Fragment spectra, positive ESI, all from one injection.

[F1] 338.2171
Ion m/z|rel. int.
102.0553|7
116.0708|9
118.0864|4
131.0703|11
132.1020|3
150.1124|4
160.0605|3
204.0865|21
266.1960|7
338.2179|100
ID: Ion formula probably C15H32NO7+. This ion alone may not settle the call. Confidence 0.52. RT 236 s.
Assigned peaks: m/z 102.0553 C4H8NO2+; m/z 116.0708 C5H10NO2+; m/z 118.0864 C5H12NO2+; m/z 131.0703 C6H11O3+; m/z 132.1020 C6H14NO2+; m/z 150.1124 C6H16NO3+ (loss of C9H16O4); m/z 160.0605 C6H10NO4+ (loss of C9H22O3); m/z 266.1960 C12H28NO5+ (loss of C3H4O2); m/z 338.2179 C15H32NO7+ precursor

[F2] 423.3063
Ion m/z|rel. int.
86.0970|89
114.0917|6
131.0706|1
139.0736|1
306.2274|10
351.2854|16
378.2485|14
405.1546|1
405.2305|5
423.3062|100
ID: Losses from the precursor: C2H7N to 378.2485. Fragments with one fitting formula: 114.0917 C6H12NO+. No formula scored well. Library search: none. RT 237 s.

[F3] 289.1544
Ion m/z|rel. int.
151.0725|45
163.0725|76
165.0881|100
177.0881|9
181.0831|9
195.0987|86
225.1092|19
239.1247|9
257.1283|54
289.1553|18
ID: The ion is C16H21N2O3+. A better scan would help confirm this. Much of the strong signal is not assigned to this ion. RT 236 s.

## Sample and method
Source given for the study: environmental samples
Acquired on: Q Exactive
Preparation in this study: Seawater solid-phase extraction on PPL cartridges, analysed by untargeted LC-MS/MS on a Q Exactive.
Material: coastal sea water DOM
Extract: PPL solid-phase extraction
Title: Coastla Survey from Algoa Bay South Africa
